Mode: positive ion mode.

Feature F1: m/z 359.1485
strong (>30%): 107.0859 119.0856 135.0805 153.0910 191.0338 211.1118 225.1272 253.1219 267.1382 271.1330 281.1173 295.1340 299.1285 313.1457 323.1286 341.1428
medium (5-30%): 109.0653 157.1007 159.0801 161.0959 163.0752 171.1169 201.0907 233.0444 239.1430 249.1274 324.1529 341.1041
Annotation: Losses from the precursor: 2 H2O to 323.1286, C2H4O2 to 299.1285, CH2O2 + H2O to 295.1340. Low-mass fragments fit 171.1169 C13H15+, 161.0959 C11H13O+, 135.0805 C9H11O+, 119.0856 C9H11+, 109.0653 C7H9O+, 107.0859 C8H11+. Elutes at 4.8 min.

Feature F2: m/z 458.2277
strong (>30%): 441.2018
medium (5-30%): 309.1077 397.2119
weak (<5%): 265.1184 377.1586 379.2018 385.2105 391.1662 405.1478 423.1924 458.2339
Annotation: Ion formula probably C24H32N3O6+. Elutes at 5.6 min.
Peak formulas, by exact mass: m/z 458.2339 C24H32N3O6+ precursor | m/z 441.2018 C24H29N2O6+ | m/z 397.2119 C23H29N2O4+ | m/z 309.1077 C14H17N2O6+

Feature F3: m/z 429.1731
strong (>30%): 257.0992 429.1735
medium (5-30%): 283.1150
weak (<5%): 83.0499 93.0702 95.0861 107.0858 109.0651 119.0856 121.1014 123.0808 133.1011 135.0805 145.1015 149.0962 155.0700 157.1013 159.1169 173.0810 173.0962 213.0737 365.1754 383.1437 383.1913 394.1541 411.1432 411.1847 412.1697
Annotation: C18H30NaO10+; most likely C18H30O10 as [M+Na]+. No structure assigned. This ion alone may not settle the call. Elutes at 5.8 min.
Peak formulas, by exact mass: m/z 429.1735 C18H30NaO10+ precursor | m/z 283.1150 C12H20NaO6+ | m/z 257.0992 C10H18NaO6+ | m/z 213.0737 C8H14NaO5+ | m/z 173.0962 C12H13O+ | m/z 173.0810 C8H13O4+ | m/z 159.1169 C12H15+ | m/z 157.1013 C12H13+ | m/z 155.0700 C8H11O3+ | m/z 149.0962 C10H13O+ | m/z 145.1015 C11H13+ | m/z 135.0805 C9H11O+ | m/z 133.1011 C10H13+ | m/z 123.0808 C8H11O+ | m/z 121.1014 C9H13+ | m/z 119.0856 C9H11+ | m/z 109.0651 C7H9O+ | m/z 107.0858 C8H11+ | m/z 95.0861 C7H11+ | m/z 93.0702 C7H9+ | m/z 83.0499 C5H7O+

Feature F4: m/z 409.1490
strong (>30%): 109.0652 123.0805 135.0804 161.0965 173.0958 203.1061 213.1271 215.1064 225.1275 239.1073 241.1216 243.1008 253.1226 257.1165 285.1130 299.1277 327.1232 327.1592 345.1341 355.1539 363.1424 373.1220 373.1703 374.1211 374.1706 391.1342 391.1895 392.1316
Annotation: Composition C20H25O9+; not identified further. Elutes at 4.1 min.
Peak formulas, by exact mass: m/z 345.1341 C19H21O6+ | m/z 327.1232 C19H19O5+ | m/z 299.1277 C18H19O4+ | m/z 285.1130 C17H17O4+ | m/z 253.1226 C17H17O2+ | m/z 239.1073 C16H15O2+ | m/z 225.1275 C16H17O+ | m/z 215.1064 C14H15O2+ | m/z 213.1271 C15H17O+ | m/z 203.1061 C13H15O2+ | m/z 173.0958 C12H13O+ | m/z 161.0965 C11H13O+ | m/z 135.0804 C9H11O+ | m/z 123.0805 C8H11O+ | m/z 109.0652 C7H9O+

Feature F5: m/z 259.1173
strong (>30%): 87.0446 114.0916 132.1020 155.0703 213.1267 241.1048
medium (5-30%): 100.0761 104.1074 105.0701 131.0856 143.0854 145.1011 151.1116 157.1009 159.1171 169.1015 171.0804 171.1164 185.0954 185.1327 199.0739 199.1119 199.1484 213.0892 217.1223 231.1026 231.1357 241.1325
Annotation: C12H19O6+; most likely C12H18O6 as [M+H]+. No structure assigned. Elutes at 5.0 min.

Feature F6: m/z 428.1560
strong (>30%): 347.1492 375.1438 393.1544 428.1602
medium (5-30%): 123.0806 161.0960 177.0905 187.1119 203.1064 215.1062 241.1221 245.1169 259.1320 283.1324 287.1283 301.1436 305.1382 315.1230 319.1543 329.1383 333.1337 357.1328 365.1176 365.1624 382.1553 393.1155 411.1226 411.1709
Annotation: Low-mass fragments fit 161.0960 C11H13O+, 123.0806 C8H11O+. Elutes at 4.5 min.

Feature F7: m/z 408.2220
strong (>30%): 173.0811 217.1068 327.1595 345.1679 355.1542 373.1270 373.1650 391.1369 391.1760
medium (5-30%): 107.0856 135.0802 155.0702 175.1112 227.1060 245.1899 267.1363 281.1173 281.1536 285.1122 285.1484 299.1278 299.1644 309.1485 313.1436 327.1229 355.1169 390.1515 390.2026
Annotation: Ion formula probably C18H34NO9+. A better scan would help confirm this. Much of the strong signal is not assigned to this ion. Elutes at 5.6 min.

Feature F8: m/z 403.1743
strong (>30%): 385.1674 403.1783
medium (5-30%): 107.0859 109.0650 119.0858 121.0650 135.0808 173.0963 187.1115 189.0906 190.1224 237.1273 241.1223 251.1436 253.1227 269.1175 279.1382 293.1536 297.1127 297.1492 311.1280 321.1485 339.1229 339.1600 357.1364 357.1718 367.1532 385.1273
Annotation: Losses from the precursor: 2 H2O to 367.1532, CH2O2 + H2O to 339.1600, C6H10O5 to 241.1223. Low-mass fragments fit 135.0808 C9H11O+, 121.0650 C8H9O+, 119.0858 C9H11+, 109.0650 C7H9O+, 107.0859 C8H11+. Elutes at 5.1 min.

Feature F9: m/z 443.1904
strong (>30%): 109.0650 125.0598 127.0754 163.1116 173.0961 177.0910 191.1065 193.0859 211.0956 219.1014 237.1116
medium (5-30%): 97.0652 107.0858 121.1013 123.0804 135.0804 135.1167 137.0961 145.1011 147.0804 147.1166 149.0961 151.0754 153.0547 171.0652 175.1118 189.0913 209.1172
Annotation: C21H31O10+; most likely C21H30O10 as [M+H]+. No structure assigned. Elutes at 5.3 min.
Peak formulas, by exact mass: m/z 237.1116 C13H17O4+ | m/z 219.1014 C13H15O3+ | m/z 209.1172 C12H17O3+ | m/z 193.0859 C11H13O3+ | m/z 191.1065 C12H15O2+ | m/z 189.0913 C12H13O2+ | m/z 177.0910 C11H13O2+ | m/z 175.1118 C12H15O+ | m/z 173.0961 C12H13O+ | m/z 171.0652 C8H11O4+ | m/z 163.1116 C11H15O+ | m/z 153.0547 C8H9O3+ | m/z 151.0754 C9H11O2+ | m/z 149.0961 C10H13O+ | m/z 147.1166 C11H15+ | m/z 147.0804 C10H11O+ | m/z 145.1011 C11H13+ | m/z 137.0961 C9H13O+ | m/z 135.1167 C10H15+ | m/z 135.0804 C9H11O+ | m/z 127.0754 C7H11O2+ | m/z 125.0598 C7H9O2+ | m/z 123.0804 C8H11O+ | m/z 121.1013 C9H13+ | m/z 109.0650 C7H9O+ | m/z 107.0858 C8H11+ | m/z 97.0652 C6H9O+

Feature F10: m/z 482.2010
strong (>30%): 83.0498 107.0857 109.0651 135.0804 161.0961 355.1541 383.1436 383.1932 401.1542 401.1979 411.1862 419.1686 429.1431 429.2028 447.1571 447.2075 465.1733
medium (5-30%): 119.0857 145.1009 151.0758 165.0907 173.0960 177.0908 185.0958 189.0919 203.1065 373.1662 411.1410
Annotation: Composition C23H32NO10+; not identified further. Elutes at 5.2 min.
Peak formulas, by exact mass: m/z 373.1662 C21H25O6+ | m/z 355.1541 C21H23O5+ | m/z 203.1065 C13H15O2+ | m/z 189.0919 C12H13O2+ | m/z 185.0958 C13H13O+ | m/z 177.0908 C11H13O2+ | m/z 173.0960 C12H13O+ | m/z 165.0907 C10H13O2+ | m/z 161.0961 C11H13O+ | m/z 151.0758 C9H11O2+ | m/z 145.1009 C11H13+ | m/z 135.0804 C9H11O+ | m/z 119.0857 C9H11+ | m/z 109.0651 C7H9O+ | m/z 107.0857 C8H11+ | m/z 83.0498 C5H7O+

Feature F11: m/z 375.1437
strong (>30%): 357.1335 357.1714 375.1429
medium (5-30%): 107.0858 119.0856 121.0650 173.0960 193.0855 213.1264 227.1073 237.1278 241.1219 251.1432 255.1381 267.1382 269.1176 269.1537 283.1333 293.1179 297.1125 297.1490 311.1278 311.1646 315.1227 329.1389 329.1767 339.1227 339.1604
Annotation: Composition C20H23O7+; not identified further. A better scan would help confirm this. Elutes at 5.3 min.
Peak formulas, by exact mass: m/z 375.1429 C20H23O7+ precursor | m/z 357.1335 C20H21O6+ | m/z 339.1227 C20H19O5+ | m/z 329.1389 C19H21O5+ | m/z 315.1227 C18H19O5+ | m/z 311.1278 C19H19O4+ | m/z 297.1490 C19H21O3+ | m/z 297.1125 C18H17O4+ | m/z 293.1179 C19H17O3+ | m/z 283.1333 C18H19O3+ | m/z 269.1537 C18H21O2+ | m/z 269.1176 C17H17O3+ | m/z 267.1382 C18H19O2+ | m/z 255.1381 C17H19O2+ | m/z 251.1432 C18H19O+ | m/z 241.1219 C16H17O2+ | m/z 237.1278 C17H17O+ | m/z 227.1073 C15H15O2+ | m/z 193.0855 C11H13O3+ | m/z 173.0960 C12H13O+ | m/z 121.0650 C8H9O+ | m/z 119.0856 C9H11+ | m/z 107.0858 C8H11+

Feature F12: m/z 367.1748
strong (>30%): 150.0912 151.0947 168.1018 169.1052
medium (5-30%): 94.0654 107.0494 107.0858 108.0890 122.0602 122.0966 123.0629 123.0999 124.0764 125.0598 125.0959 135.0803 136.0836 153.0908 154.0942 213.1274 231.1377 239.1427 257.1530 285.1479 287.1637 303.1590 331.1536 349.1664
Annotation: Ion formula probably C19H27O7+. This ion alone may not settle the call. Elutes at 4.6 min.

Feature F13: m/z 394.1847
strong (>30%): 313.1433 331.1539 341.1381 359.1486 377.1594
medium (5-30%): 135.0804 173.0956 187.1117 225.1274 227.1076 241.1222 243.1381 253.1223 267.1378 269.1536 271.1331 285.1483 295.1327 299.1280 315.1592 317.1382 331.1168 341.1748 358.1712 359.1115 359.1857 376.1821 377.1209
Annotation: Losses from the precursor: NH3 to 377.1594, H2O + NH3 to 359.1486. Low-mass fragments fit 135.0804 C9H11O+. Ranked ion formulas (unconfirmed): C20H28NO7+, score 0.46. Elutes at 5.3 min.

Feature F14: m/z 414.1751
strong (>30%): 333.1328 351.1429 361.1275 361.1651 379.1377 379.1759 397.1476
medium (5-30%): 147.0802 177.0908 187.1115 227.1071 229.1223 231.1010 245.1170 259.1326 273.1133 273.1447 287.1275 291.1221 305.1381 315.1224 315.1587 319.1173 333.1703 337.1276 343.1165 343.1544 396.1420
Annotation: C19H28NO9+; most likely C19H24O9 as [M+NH4]+. No structure assigned. Elutes at 4.6 min.

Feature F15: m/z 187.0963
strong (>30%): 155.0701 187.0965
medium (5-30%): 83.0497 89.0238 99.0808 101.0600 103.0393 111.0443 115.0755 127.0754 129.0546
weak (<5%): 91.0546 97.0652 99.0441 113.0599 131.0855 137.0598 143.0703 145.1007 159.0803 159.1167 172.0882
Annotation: C9H15O4+; most likely C9H14O4 as [M+H]+. No structure assigned. Elutes at 4.4 min.
Peak formulas, by exact mass: m/z 187.0965 C9H15O4+ precursor | m/z 155.0701 C8H11O3+ | m/z 129.0546 C6H9O3+ | m/z 127.0754 C7H11O2+ | m/z 115.0755 C6H11O2+ | m/z 111.0443 C6H7O2+ | m/z 103.0393 C4H7O3+ | m/z 101.0600 C5H9O2+ | m/z 99.0808 C6H11O+ | m/z 89.0238 C3H5O3+ | m/z 83.0497 C5H7O+

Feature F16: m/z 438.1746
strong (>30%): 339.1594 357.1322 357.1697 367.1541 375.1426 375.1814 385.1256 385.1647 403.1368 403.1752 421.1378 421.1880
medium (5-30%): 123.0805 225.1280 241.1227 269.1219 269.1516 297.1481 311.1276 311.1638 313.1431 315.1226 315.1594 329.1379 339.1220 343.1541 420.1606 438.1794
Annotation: Low-mass fragments fit 123.0805 C8H11O+. Elutes at 5.2 min.

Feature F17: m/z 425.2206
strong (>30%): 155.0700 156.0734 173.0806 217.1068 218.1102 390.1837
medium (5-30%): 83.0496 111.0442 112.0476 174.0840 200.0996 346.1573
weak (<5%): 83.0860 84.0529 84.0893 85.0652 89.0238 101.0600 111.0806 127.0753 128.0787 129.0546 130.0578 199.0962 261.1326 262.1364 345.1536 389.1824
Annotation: Losses from the precursor: H2O + NH3 to 390.1837. Low-mass fragments fit 111.0442 C6H7O2+, 83.0496 C5H7O+. Elutes at 5.6 min.

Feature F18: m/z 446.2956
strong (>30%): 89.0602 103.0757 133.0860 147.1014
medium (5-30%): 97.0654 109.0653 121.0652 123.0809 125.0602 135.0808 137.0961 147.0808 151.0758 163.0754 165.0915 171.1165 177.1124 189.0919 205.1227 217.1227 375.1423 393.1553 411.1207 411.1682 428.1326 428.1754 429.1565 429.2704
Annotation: C19H44NO10+; most likely C19H40O10 as [M+NH4]+. No structure assigned. Elutes at 4.5 min.
Peak formulas, by exact mass: m/z 429.2704 C19H41O10+ | m/z 217.1227 C14H17O2+ | m/z 205.1227 C13H17O2+ | m/z 189.0919 C12H13O2+ | m/z 177.1124 C8H17O4+ | m/z 171.1165 C13H15+ | m/z 165.0915 C10H13O2+ | m/z 163.0754 C10H11O2+ | m/z 151.0758 C9H11O2+ | m/z 147.1014 C7H15O3+ | m/z 147.0808 C10H11O+ | m/z 137.0961 C9H13O+ | m/z 135.0808 C9H11O+ | m/z 133.0860 C6H13O3+ | m/z 125.0602 C7H9O2+ | m/z 123.0809 C8H11O+ | m/z 121.0652 C8H9O+ | m/z 109.0653 C7H9O+ | m/z 103.0757 C5H11O2+ | m/z 97.0654 C6H9O+ | m/z 89.0602 C4H9O2+
Structure candidates for C19H40O10 [M+NH4]+, most likely first: nonaethylene glycol monomethyl ether, COCCOCCOCCOCCOCCOCCOCCOCCOCCO, p=0.38 | not listed, p=0.62

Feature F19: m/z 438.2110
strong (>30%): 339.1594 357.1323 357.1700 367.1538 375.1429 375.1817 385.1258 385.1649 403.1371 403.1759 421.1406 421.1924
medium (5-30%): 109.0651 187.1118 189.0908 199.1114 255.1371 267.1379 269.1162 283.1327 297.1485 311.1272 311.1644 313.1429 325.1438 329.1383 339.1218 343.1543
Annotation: C22H32NO8+; most likely C22H28O8 as [M+NH4]+. No structure assigned. Elutes at 5.1 min.
Peak formulas, by exact mass: m/z 403.1759 C22H27O7+ | m/z 385.1649 C22H25O6+ | m/z 375.1817 C21H27O6+ | m/z 367.1538 C22H23O5+ | m/z 357.1700 C21H25O5+ | m/z 343.1543 C20H23O5+ | m/z 339.1594 C21H23O4+ | m/z 329.1383 C19H21O5+ | m/z 325.1438 C20H21O4+ | m/z 311.1644 C20H23O3+ | m/z 297.1485 C19H21O3+ | m/z 199.1114 C14H15O+ | m/z 189.0908 C12H13O2+ | m/z 187.1118 C13H15O+ | m/z 109.0651 C7H9O+

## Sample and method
Source given for the study: environmental samples
MS platform: Q Exactive
Study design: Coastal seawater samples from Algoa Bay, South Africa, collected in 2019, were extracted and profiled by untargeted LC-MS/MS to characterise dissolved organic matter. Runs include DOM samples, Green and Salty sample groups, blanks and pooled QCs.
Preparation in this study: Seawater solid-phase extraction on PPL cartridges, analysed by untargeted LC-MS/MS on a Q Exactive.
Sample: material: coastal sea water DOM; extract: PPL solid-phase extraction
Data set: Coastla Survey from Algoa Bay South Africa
